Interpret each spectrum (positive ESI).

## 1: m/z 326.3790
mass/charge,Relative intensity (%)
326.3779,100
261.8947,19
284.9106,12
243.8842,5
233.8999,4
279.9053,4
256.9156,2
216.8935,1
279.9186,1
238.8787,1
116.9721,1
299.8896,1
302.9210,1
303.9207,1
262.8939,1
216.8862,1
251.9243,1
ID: Ion formula probably C22H48N+. This spectrum alone may not be enough to confirm it. Eluted at 31.9 min.

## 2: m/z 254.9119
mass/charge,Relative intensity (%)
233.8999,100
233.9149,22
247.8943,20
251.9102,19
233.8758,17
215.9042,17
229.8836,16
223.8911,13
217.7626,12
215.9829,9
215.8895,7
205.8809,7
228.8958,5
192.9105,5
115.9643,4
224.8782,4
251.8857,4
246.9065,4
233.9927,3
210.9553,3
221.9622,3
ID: Likely inorganic or metal-containing ion. Eluted at 32.1 min.

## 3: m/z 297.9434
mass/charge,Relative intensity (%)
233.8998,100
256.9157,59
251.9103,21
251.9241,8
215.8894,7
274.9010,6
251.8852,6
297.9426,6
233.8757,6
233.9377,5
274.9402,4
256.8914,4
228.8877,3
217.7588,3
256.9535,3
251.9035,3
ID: Likely inorganic or metal-containing ion. Eluted at 32.0 min.

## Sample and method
Source: Euploea core
Instrument: Q Exactive
Study design: Untargeted metabolomics of a gut segment (midgut, MG1) from the butterfly Euploea core.
Data set: Euploeacore ECMG1gutsegment untargeted mzxml
